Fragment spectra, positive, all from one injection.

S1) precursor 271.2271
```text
57.0704 ... 34.1 C4H9+
67.0546 ... 31.2 C5H7+
69.0702 ... 69.0 C5H9+
81.0700 ... 66.7 C6H9+
83.0857 ... 58.0 C6H11+
95.0856 ... 100.0 C7H11+
97.1012 ... 55.5 C7H13+
109.1013 ... 60.6 C8H13+
121.1012 ... 35.4 C9H13+
133.1013 ... 35.8 C10H13+
135.1167 ... 32.7 C10H15+
147.1170 ... 31.4 C11H15+
217.1956 ... 65.4 C16H25+ loss of 3 H2O
235.2057 ... 39.5 C16H27O+ loss of 2 H2O
```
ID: The ion is C16H31O3+. This scan alone may not settle the call. Estimated probability 0.94. Retention time: 4.1 min.

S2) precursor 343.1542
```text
105.0335 ... 75.8 C7H5O+
106.0368 ... 5.5
163.0754 ... 100.0 C10H11O2+
164.0787 ... 11.1
```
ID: [M+H]+ of C20H22O5; best candidate, uncertain: Di(propylene glycol) dibenzoate, CC(COCC(C)OC(=O)c1ccccc1)OC(=O)c1ccccc1. Class: Benzene and substituted derivatives. Estimated probability 0.61. Retention time: 4.1 min.
Candidates for C20H22O5 [M+H]+, with the chance of each: Di(propylene glycol) dibenzoate, CC(COCC(C)OC(=O)c1ccccc1)OC(=O)c1ccccc1, p=61%; 2-(2-benzoyloxypropoxy)propyl benzoate, CC(COC(=O)c1ccccc1)OCC(C)OC(=O)c1ccccc1, p=11%; 3-(3-benzoyloxypropoxy)propyl benzoate, O=C(OCCCOCCCOC(=O)c1ccccc1)c1ccccc1, p=10%; 2-(1-benzoyloxypropan-2-yloxy)propyl benzoate, CC(COC(=O)c1ccccc1)OC(C)COC(=O)c1ccccc1, p=9%; something else, p=9%

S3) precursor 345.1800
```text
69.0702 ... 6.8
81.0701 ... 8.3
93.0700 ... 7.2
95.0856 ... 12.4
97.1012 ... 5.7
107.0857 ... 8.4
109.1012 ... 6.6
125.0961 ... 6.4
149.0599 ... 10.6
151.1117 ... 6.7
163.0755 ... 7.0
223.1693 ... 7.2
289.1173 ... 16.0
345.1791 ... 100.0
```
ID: Ranked ion formulas (unconfirmed): C19H25N2O4+, score 0.23. Neutral losses: C4H8 to 289.1173. Fragments with one fitting formula: 109.1012 C8H13+, 107.0857 C8H11+, 97.1012 C7H13+, 95.0856 C7H11+, 93.0700 C7H9+, 81.0701 C6H9+, 69.0702 C5H9+. Retention time: 4.1 min.

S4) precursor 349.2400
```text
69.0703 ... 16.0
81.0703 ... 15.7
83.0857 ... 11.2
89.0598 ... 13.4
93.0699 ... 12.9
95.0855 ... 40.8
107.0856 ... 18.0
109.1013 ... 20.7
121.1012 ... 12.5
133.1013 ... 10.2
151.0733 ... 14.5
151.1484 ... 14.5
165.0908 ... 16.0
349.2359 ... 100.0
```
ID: Ranked ion formulas (unconfirmed): C21H33O4+, score 0.62; C18H37O4S+, score 0.36. If right, neutral C21H32O4, [M+H]+. Assuming C21H33O4+: assigned ions: 165.0908 C10H13O2+, 151.1484 C11H19+, 133.1013 C10H13+, 121.1012 C9H13+, 109.1013 C8H13+, 107.0856 C8H11+, 95.0855 C7H11+, 93.0699 C7H9+, 83.0857 C6H11+, 81.0703 C6H9+, 69.0703 C5H9+. Retention time: 4.0 min.

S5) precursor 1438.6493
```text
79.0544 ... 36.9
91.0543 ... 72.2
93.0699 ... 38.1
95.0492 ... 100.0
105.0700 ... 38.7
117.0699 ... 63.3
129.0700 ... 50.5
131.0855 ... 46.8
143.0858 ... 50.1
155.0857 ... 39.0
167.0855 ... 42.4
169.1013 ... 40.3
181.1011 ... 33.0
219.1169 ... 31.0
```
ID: Fragments with one fitting formula: 169.1013 C13H13+, 155.0857 C12H11+, 143.0858 C11H11+, 131.0855 C10H11+, 129.0700 C10H9+, 117.0699 C9H9+, 105.0700 C8H9+, 93.0699 C7H9+, 91.0543 C7H7+, 79.0544 C6H7+. Possible markers: 91.0543 (benzyl or tropylium). Retention time: 4.0 min.

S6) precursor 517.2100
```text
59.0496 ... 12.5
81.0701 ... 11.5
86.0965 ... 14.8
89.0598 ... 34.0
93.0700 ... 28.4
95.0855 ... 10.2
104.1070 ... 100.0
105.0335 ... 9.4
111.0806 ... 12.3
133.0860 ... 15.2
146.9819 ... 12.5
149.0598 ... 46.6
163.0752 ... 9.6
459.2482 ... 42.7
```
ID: Fragments with one fitting formula: 104.1070 C5H14NO+, 95.0855 C7H11+, 93.0700 C7H9+, 89.0598 C4H9O2+, 86.0965 C5H12N+, 81.0701 C6H9+, 59.0496 C3H7O+. Possible markers: 104.1070 (choline), 89.0598 (polyethylene glycol unit). Retention time: 4.0 min.

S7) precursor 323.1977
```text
109.0050 ... 3.1
137.0000 ... 100.0 C3H6O4P+
138.0033 ... 3.2
155.0105 ... 13.8 C3H8O5P+
193.0625 ... 4.6 C7H14O4P+
211.0732 ... 22.1 C7H16O5P+
267.1355 ... 6.5 C11H24O5P+ loss of C4H8
323.1969 ... 2.0 C15H32O5P+ precursor
```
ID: Likely butyl 3-dibutoxyphosphorylpropanoate, CCCCOC(=O)CCP(=O)(OCCCC)OCCCC (C15H31O5P, [M+H]+). Class: Organic phosphonic acids and derivatives. Estimated probability 0.73. Retention time: 4.1 min.
Candidates for C15H31O5P [M+H]+, with the chance of each: butyl 3-dibutoxyphosphorylpropanoate, CCCCOC(=O)CCP(=O)(OCCCC)OCCCC, p=73%; something else, p=27%

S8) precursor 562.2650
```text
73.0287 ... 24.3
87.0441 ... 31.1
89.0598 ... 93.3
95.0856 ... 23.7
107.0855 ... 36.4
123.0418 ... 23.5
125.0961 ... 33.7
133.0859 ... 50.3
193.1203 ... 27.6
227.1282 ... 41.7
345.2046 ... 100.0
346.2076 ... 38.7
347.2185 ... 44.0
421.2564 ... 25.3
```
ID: Fragments with one fitting formula: 107.0855 C8H11+, 95.0856 C7H11+, 89.0598 C4H9O2+, 87.0441 C4H7O2+, 73.0287 C3H5O2+. Possible markers: 89.0598 (polyethylene glycol unit). Retention time: 4.0 min.

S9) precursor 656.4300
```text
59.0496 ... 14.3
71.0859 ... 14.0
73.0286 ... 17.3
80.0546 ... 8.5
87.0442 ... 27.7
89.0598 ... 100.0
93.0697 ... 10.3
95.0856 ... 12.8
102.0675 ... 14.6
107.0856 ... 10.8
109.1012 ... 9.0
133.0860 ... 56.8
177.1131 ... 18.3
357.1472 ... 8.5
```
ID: Fragments with one fitting formula: 109.1012 C8H13+, 107.0856 C8H11+, 95.0856 C7H11+, 89.0598 C4H9O2+, 87.0442 C4H7O2+, 73.0286 C3H5O2+, 71.0859 C5H11+, 59.0496 C3H7O+. Possible markers: 89.0598 (polyethylene glycol unit). Retention time: 4.1 min.

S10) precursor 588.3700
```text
57.0704 ... 24.7 C4H9+
59.0496 ... 100.0 C3H7O+
81.0701 ... 19.5 C6H9+
83.0493 ... 18.7 C5H7O+
87.0441 ... 19.1 C4H7O2+
89.0598 ... 53.9 C4H9O2+
93.0699 ... 23.7 C7H9+
95.0857 ... 17.2 C7H11+
107.0856 ... 31.5 C8H11+
109.1013 ... 21.2 C8H13+
125.0961 ... 37.8 C8H13O+
133.0861 ... 31.5 C6H13O3+
143.1069 ... 19.9 C8H15O2+
227.1277 ... 24.5 C12H19O4+
```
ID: Ion C30H54NO10+, likely [M+NH4]+ of C30H50O10; structure open. Estimated probability 0.84. Retention time: 4.0 min.

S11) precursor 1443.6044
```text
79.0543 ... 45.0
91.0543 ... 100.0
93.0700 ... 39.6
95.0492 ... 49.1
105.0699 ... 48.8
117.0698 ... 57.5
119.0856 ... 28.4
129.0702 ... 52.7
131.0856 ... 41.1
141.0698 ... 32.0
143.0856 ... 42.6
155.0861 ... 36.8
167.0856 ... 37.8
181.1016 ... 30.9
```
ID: Fragments with one fitting formula: 155.0861 C12H11+, 143.0856 C11H11+, 131.0856 C10H11+, 129.0702 C10H9+, 119.0856 C9H11+, 117.0698 C9H9+, 105.0699 C8H9+, 93.0700 C7H9+, 91.0543 C7H7+, 79.0543 C6H7+. Possible markers: 91.0543 (benzyl or tropylium). Retention time: 4.0 min.

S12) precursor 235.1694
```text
57.0704 ... 16.0 C4H9+ from *C(C)(C)C
67.0546 ... 1.7 C5H7+
73.0286 ... 1.7 C3H5O2+
81.0701 ... 2.3 C6H9+
93.0698 ... 1.4 C7H9+
95.0855 ... 2.7 C7H11+
107.0854 ... 1.4 C8H11+
109.1011 ... 1.4 C8H13+
121.1013 ... 1.3 C9H13+
123.0438 ... 1.4 C7H7O2+
179.1067 ... 24.0 C11H15O2+ from *c1cc(C=O)cc(C(C)(C)C)c1O
180.1112 ... 2.4
217.1950 ... 2.7
235.1693 ... 100.0 C15H23O2+ precursor
```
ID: Likely 3,5-Ditert-butyl-4-hydroxybenzaldehyde, CC(C)(C)c1cc(C=O)cc(C(C)(C)C)c1O (C15H22O2, [M+H]+). Estimated probability 0.84. Retention time: 4.1 min.
Candidates for C15H22O2 [M+H]+, with the chance of each: 3,5-Ditert-butyl-4-hydroxybenzaldehyde, CC(C)(C)c1cc(C=O)cc(C(C)(C)C)c1O, p=84%; 3,5-Di-tert-butylsalicylaldehyde, CC(C)(C)c1cc(C=O)c(O)c(C(C)(C)C)c1, p=6%; something else, p=10%

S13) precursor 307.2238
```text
57.0703 ... 31.6 C4H9+
71.0859 ... 34.9 C5H11+
81.0699 ... 21.0 C6H9+
85.1012 ... 23.3 C6H13+
89.0598 ... 100.0
95.0492 ... 14.4 C6H7O+
95.0856 ... 20.5 C7H11+
107.0855 ... 14.4 C8H11+
109.1012 ... 17.2 C8H13+
133.0859 ... 24.7
151.0966 ... 80.3
289.1793 ... 15.1
291.2527 ... 16.1
307.2243 ... 94.7 C19H31O3+ precursor
```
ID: Best ion formula, uncertain: C19H31O3+. May be an in-source fragment. Estimated probability 0.75. Retention time: 4.1 min.

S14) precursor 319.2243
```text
55.0183 ... 2.8 C3H3O+
81.0700 ... 3.1 C6H9+
93.0697 ... 2.6 C7H9+
95.0855 ... 6.3 C7H11+
107.0855 ... 2.9 C8H11+
109.1011 ... 2.8 C8H13+
113.0598 ... 14.3 C6H9O2+
119.0852 ... 2.5 C9H11+
121.1014 ... 2.4 C9H13+
133.1010 ... 3.2 C10H13+
147.1169 ... 2.7 C11H15+
161.1324 ... 2.1 C12H17+
301.2151 ... 3.3 C20H29O2+ loss of H2O
319.2242 ... 100.0 C20H31O3+ precursor
```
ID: The ion is C20H31O3+. This scan alone may not settle the call. Estimated probability 0.93. Retention time: 4.1 min.

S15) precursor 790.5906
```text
57.0340 ... 7.7 C3H5O+
59.0496 ... 100.0 C3H7O+
60.0529 ... 2.9
99.0805 ... 2.0
115.0755 ... 5.0 C6H11O2+
117.0911 ... 36.2 C6H13O2+
175.1330 ... 11.8 C9H19O3+
233.1748 ... 3.5
447.3472 ... 2.9
```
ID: Likely CC(O)COC(C)COC(C)COC(C)COC(C)COC(C)COC(C)COC(C)COC(C)COC(C)COC(C)COC(C)COC(C)CO (C39H80O14, [M+NH4]+). Class: Organooxygen compounds. Estimated probability 0.77. Retention time: 4.1 min.
Candidates for C39H80O14 [M+NH4]+, with the chance of each: CC(O)COC(C)COC(C)COC(C)COC(C)COC(C)COC(C)COC(C)COC(C)COC(C)COC(C)COC(C)COC(C)CO, p=77%; something else, p=23%

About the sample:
Sample origin: Homo sapiens
Mass spectrometer: Q Exactive
Study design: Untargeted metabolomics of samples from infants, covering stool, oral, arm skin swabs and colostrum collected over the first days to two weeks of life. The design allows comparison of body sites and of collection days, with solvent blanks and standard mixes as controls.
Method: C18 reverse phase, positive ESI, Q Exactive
Time: day 3
Material: oral cavity swab
Extract: ethanol-water (9:1)
